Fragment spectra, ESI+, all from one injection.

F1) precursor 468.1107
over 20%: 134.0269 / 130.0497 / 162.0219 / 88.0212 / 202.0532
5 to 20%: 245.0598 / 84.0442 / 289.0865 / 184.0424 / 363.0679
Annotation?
Fragments with one fitting formula: 130.0497 C5H8NO3+, 84.0442 C4H6NO+. It comes off at 2.6 min.

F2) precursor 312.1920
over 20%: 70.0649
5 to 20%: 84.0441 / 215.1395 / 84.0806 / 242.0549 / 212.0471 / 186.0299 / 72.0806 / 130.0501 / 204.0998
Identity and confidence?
C15H26N3O4+; most likely C15H25N3O4 as [M+H]+. No structure assigned. It comes off at 2.9 min.
Peak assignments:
  70.0649 C4H8N+
  72.0806 C4H10N+
  84.0441 C4H6NO+
  84.0806 C5H10N+
  130.0501 C5H8NO3+
  215.1395 C10H19N2O3+
Possible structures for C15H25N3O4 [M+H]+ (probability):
  Val-pro-pro, CC(C)C(N)C(=O)N1CCCC1C(=O)N1CCCC1C(=O)O 0.30
  Pro-Pro-Val, CC(C)C(NC(=O)C1CCCN1C(=O)C1CCCN1)C(=O)O 0.14
  other 0.56

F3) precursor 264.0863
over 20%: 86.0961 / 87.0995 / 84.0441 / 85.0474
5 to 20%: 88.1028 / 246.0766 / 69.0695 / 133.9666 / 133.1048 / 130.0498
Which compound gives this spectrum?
Best ion formula, uncertain: C13H14NO5+. A better scan would help confirm this. It comes off at 2.4 min.

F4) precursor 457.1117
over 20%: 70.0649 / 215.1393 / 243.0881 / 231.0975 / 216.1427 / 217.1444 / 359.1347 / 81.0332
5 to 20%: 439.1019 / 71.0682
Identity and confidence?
[M+H]+ of C17H21N4O9P; a weak lead is flavin mononucleotide, Cc1cc2nc3c(O)nc(=O)nc-3n(CC(O)C(O)C(O)COP(=O)(O)O)c2cc1C or something close to it. It comes off at 2.9 min.
Peak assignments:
  70.0649 C4H8N+
  81.0332 C5H5O+
  217.1444 C12H17N4+
  231.0975 C9H15N2O5+
  359.1347 C17H19N4O5+
  439.1019 C17H20N4O8P+
Possible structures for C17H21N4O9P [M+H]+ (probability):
  flavin mononucleotide, Cc1cc2nc3c(O)nc(=O)nc-3n(CC(O)C(O)C(O)COP(=O)(O)O)c2cc1C 0.24
  Cc1cc2nc3c(=O)[nH]c(=O)nc-3n(CC(O)C(OP(=O)(O)O)C(O)CO)c2cc1C 0.05
  Cc1cc2nc3c(=O)[nH]c(=O)nc-3n(CC(O)C(O)C(CO)OP(=O)(O)O)c2cc1C 0.05
  other 0.66

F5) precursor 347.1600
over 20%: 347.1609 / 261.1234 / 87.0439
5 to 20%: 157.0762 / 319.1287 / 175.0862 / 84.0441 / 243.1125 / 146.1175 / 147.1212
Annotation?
C18H23N2O5+; most likely C18H22N2O5 as [M+H]+. No structure assigned. It comes off at 2.5 min.
Peak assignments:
  84.0441 C4H6NO+
  87.0439 C4H7O2+
  146.1175 C7H16NO2+
  157.0762 C10H9N2+
  175.0862 C10H11N2O+
  243.1125 C14H15N2O2+
  261.1234 C14H17N2O3+
  319.1287 C16H19N2O5+
  347.1609 precursor

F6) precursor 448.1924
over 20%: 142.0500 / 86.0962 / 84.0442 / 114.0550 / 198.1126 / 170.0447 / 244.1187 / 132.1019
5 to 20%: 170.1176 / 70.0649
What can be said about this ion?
Best ion formula, uncertain: C18H30N3O10+. It comes off at 2.8 min.
Peak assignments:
  70.0649 C4H8N+
  84.0442 C4H6NO+
  86.0962 C5H12N+
  114.0550 C5H8NO2+
  132.1019 C6H14NO2+
  142.0500 C6H8NO3+
  170.0447 C7H8NO4+
  170.1176 C9H16NO2+
  198.1126 C10H16NO3+

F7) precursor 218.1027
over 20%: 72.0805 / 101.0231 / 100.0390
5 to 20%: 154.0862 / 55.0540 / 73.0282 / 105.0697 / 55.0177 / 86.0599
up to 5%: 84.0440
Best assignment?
Tentatively 2-(3-carboxypropanoylamino)-3-methylbutanoic acid, CC(C)C(NC(=O)CCC(=O)O)C(=O)O (C9H15NO5, [M+H]+). It comes off at 2.8 min.
Peak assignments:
  55.0177 C3H3O+
  55.0540 C4H7+
  72.0805 C4H10N+
  73.0282 C3H5O2+
  84.0440 C4H6NO+
  86.0599 C4H8NO+
  100.0390 C4H6NO2+
  101.0231 C4H5O3+
  105.0697 C8H9+
  154.0862 C8H12NO2+
Possible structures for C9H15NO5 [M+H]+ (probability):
  2-(3-carboxypropanoylamino)-3-methylbutanoic acid, CC(C)C(NC(=O)CCC(=O)O)C(=O)O 0.70
  other 0.30

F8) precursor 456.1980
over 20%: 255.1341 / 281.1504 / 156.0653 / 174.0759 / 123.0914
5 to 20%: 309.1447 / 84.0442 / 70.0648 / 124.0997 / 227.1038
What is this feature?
Best ion formula, uncertain: C20H30N3O9+. Another ion of the same compound would help confirm this. It comes off at 2.8 min.
Peak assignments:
  70.0648 C4H8N+
  84.0442 C4H6NO+
  123.0914 C7H11N2+
  156.0653 C7H10NO3+
  174.0759 C7H12NO4+
  255.1341 C12H19N2O4+
  309.1447 C15H21N2O5+

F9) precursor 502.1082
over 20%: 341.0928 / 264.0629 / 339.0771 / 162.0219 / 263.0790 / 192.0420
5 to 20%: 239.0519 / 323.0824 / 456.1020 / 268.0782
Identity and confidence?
Neutral losses: CH2O2 to 456.1020. It comes off at 2.7 min.

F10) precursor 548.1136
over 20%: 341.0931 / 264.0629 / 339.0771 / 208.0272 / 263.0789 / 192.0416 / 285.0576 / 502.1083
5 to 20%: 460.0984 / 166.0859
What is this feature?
Neutral losses: CH2O2 to 502.1083. Candidate ion formulas, none certain: C26H27ClNO8S+ (94% of fragment height). It comes off at 2.4 min.

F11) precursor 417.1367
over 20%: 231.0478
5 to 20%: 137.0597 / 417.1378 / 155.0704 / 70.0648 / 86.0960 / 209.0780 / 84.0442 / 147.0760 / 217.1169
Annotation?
Fragments with one fitting formula: 155.0704 C8H11O3+, 147.0760 C5H11N2O3+, 137.0597 C8H9O2+, 86.0960 C5H12N+, 84.0442 C4H6NO+, 70.0648 C4H8N+. Candidate ion formulas, none certain: C14H21N6O9+ (95% of fragment height). It comes off at 2.5 min.

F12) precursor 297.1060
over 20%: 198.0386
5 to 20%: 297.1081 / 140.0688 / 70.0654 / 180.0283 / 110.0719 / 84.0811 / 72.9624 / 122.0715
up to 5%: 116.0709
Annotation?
Best ion formula, uncertain: C11H18N2NaO6+. Another ion of the same compound would help confirm this. It comes off at 2.5 min.
Peak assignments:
  70.0654 C4H8N+
  84.0811 C5H10N+
  116.0709 C5H10NO2+
  140.0688 C5H11NNaO2+
  180.0283 C8H6NO4+
  198.0386 C8H8NO5+
  297.1081 precursor

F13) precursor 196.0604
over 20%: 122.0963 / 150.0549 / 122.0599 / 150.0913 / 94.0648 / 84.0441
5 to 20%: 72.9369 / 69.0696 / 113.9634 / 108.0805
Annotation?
Composition C9H10NO4+; not identified further. A better scan would help confirm this. It comes off at 2.9 min.
Peak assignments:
  84.0441 C4H6NO+
  94.0648 C6H8N+
  108.0805 C7H10N+
  122.0599 C7H8NO+
  150.0549 C8H8NO2+

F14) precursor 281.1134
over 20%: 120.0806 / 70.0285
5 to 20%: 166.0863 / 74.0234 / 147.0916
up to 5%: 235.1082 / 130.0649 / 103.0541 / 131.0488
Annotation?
Tentatively beta-aspartyl-phenylalanine, NC(CC(=O)NC(Cc1ccccc1)C(=O)O)C(=O)O (C13H16N2O5, [M+H]+). It comes off at 2.6 min.
Peak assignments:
  70.0285 C3H4NO+
  74.0234 C2H4NO2+
  120.0806 C8H10N+
  147.0916 C9H11N2+
  166.0863 C9H12NO2+
  235.1082 C12H15N2O3+
Possible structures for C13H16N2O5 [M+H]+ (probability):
  beta-aspartyl-phenylalanine, NC(CC(=O)NC(Cc1ccccc1)C(=O)O)C(=O)O 0.52
  Asp-Phe, NC(CC(=O)O)C(=O)NC(Cc1ccccc1)C(=O)O 0.06
  other 0.42

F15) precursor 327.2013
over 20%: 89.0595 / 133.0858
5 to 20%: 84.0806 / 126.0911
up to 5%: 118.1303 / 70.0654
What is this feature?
Fragments with one fitting formula: 133.0858 C6H13O3+, 126.0911 C7H12NO+, 89.0595 C4H9O2+, 84.0806 C5H10N+. Possible markers: 133.0858 (polyethylene glycol unit), 89.0595 (polyethylene glycol unit), 84.0806 (lysine or pipecolate immonium). It comes off at 3.0 min.

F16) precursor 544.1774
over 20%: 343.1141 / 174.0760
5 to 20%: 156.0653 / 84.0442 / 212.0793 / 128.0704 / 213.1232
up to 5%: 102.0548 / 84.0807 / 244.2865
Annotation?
Fragments with one fitting formula: 174.0760 C7H12NO4+, 156.0653 C7H10NO3+, 128.0704 C6H10NO2+, 84.0442 C4H6NO+. Candidate ion formulas, none certain: C22H30N3O13+ (91% of fragment height). It comes off at 2.4 min.

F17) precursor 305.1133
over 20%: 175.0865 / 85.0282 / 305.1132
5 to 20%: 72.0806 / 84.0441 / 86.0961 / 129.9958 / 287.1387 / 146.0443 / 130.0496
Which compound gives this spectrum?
Best ion formula, uncertain: C15H17N2O5+. Another ion of the same compound would help confirm this. It comes off at 2.4 min.
Peak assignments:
  72.0806 C4H10N+
  84.0441 C4H6NO+
  85.0282 C4H5O2+
  86.0961 C5H12N+
  130.0496 C5H8NO3+
  146.0443 C5H8NO4+
  175.0865 C10H11N2O+
  305.1132 precursor

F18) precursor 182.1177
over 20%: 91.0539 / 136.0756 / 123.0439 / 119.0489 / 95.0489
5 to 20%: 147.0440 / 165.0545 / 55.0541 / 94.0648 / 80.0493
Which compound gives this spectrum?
C10H16NO2+; most likely C10H15NO2 as [M+H]+. No structure assigned. It comes off at 2.6 min.
Peak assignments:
  55.0541 C4H7+
  80.0493 C5H6N+
  91.0539 C7H7+
  94.0648 C6H8N+
  95.0489 C6H7O+
  119.0489 C8H7O+
  123.0439 C7H7O2+
  136.0756 C8H10NO+
Possible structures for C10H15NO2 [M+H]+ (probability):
  Etilefrine, CCNCC(O)c1cccc(O)c1 0.36
  other 0.64

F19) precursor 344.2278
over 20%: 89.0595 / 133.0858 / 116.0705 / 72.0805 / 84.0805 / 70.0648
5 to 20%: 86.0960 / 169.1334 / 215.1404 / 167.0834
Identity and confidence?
Best ion formula, uncertain: C14H34NO8+. It comes off at 3.0 min.
Peak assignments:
  89.0595 C4H9O2+
  133.0858 C6H13O3+

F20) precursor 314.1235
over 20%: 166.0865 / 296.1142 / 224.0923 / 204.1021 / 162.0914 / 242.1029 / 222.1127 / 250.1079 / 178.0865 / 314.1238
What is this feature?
C14H20NO7+; most likely C14H19NO7 as [M+H]+. No structure assigned. It comes off at 2.6 min.
Peak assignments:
  162.0914 C10H12NO+
  166.0865 C9H12NO2+
  178.0865 C10H12NO2+
  204.1021 C12H14NO2+
  222.1127 C12H16NO3+
  224.0923 C11H14NO4+
  242.1029 C11H16NO5+
  250.1079 C13H16NO4+
  314.1238 precursor

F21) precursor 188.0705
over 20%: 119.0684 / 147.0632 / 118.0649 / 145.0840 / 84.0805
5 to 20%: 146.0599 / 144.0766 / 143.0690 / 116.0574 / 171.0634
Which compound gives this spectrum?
Composition C11H10NO2+; not identified further. Possibly formed in the source. Some main peaks are unassigned, so the spectrum may be mixed. It comes off at 2.5 min.

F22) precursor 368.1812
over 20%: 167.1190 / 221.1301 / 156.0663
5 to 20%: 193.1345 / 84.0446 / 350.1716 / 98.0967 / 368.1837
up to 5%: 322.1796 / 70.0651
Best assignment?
Fragments with one fitting formula: 98.0967 C6H12N+, 84.0446 C4H6NO+. It comes off at 2.7 min.

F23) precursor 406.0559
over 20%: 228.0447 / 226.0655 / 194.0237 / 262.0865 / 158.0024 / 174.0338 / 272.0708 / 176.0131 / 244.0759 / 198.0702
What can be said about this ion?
Unknown. It comes off at 2.9 min.

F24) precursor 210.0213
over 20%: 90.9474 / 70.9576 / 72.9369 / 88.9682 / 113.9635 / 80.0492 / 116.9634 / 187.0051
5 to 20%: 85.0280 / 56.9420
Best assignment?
Reads as inorganic or metal-containing ion. It comes off at 2.9 min.

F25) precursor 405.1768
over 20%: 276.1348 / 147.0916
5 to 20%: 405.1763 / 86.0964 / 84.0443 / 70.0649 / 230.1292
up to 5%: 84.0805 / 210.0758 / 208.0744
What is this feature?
Neutral losses: C5H7NO3 to 276.1348. Candidate ion formulas, none certain: C19H25N4O6+ (90% of fragment height). Top candidate: [M+H]+ of C19H24N4O6. Under C19H25N4O6+: assigned ions: 276.1348 C14H18N3O3+, 230.1292 C13H16N3O+, 210.0758 C10H12NO4+, 147.0916 C9H11N2+, 86.0964 C5H12N+, 84.0805 C5H10N+, 84.0443 C4H6NO+, 70.0649 C4H8N+. It comes off at 2.9 min.

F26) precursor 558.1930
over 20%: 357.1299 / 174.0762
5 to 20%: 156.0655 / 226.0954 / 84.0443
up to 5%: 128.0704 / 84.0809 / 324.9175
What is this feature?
Fragments with one fitting formula: 156.0655 C7H10NO3+, 84.0443 C4H6NO+. Candidate ion formulas, none certain: C26H33NNaO11+ (94% of fragment height). It comes off at 2.6 min.

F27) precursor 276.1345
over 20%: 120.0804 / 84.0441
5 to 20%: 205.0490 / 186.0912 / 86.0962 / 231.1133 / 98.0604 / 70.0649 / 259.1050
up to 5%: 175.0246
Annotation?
Composition C14H18N3O3+; not identified further. A better scan would help confirm this. It comes off at 2.6 min.
Peak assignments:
  70.0649 C4H8N+
  84.0441 C4H6NO+
  86.0962 C5H12N+
  98.0604 C5H8NO+
  120.0804 C8H10N+
  186.0912 C12H12NO+
  231.1133 C13H15N2O2+
Possible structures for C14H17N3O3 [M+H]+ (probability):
  Cyclo(S-Phe-S-Gln), NC(=O)CCC1NC(=O)C(Cc2ccccc2)NC1=O 0.30
  other 0.70

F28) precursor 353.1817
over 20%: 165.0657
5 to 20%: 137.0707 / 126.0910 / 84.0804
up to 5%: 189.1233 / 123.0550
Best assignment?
Best ion formula, uncertain: C16H25N4O5+. It comes off at 2.5 min.
Peak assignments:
  84.0804 C5H10N+
  126.0910 C7H12NO+
  137.0707 C7H9N2O+
  165.0657 C8H9N2O2+
  189.1233 C8H17N2O3+
Possible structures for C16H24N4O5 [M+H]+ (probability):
  CC(=O)NCCCCC(NC(=O)CCc1cnc(C)[nH]c1=O)C(=O)O (in silico) 0.10
  other 0.90

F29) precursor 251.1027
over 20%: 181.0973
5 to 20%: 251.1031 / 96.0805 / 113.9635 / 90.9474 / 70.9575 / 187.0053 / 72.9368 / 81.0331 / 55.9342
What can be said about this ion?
Best ion formula, uncertain: C12H15N2O4+. It comes off at 2.9 min.
Peak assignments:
  81.0331 C5H5O+
  96.0805 C6H10N+
  181.0973 C9H13N2O2+
  251.1031 precursor

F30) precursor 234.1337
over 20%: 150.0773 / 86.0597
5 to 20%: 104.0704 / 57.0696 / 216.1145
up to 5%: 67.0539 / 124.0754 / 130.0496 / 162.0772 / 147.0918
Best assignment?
C10H20NO5+; most likely C10H19NO5 as [M+H]+. No structure assigned. It comes off at 2.6 min.

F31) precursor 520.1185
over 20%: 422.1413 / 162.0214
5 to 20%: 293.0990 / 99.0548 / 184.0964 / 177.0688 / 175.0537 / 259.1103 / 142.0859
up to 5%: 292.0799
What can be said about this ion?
Neutral losses: H3PO4 to 422.1413. Fragments with one fitting formula: 142.0859 C7H12NO2+, 99.0548 C4H7N2O+. It comes off at 2.4 min.

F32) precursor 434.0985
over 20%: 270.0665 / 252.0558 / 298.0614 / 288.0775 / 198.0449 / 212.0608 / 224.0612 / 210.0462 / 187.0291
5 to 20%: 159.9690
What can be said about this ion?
Reads as iron adduct ion (FeC15H26N2O9+). It comes off at 2.7 min.

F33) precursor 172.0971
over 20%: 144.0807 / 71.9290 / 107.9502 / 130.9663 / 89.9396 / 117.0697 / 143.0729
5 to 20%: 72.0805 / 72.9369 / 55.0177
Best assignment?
Best ion formula, uncertain: C8H14NO3+. Possibly formed in the source. Some main peaks are unassigned, so the spectrum may be mixed. It comes off at 2.8 min.

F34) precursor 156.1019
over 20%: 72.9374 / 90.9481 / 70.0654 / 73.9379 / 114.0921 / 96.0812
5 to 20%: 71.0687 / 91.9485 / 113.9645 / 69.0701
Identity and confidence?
C8H14NO2+; most likely C8H13NO2 as [M+H]+. No structure assigned. Some main peaks are unassigned, so the spectrum may be mixed. It comes off at 3.0 min.

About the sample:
Organism: Amycolatopsis japonicum
MS platform: Orbitrap ID-X
Preparation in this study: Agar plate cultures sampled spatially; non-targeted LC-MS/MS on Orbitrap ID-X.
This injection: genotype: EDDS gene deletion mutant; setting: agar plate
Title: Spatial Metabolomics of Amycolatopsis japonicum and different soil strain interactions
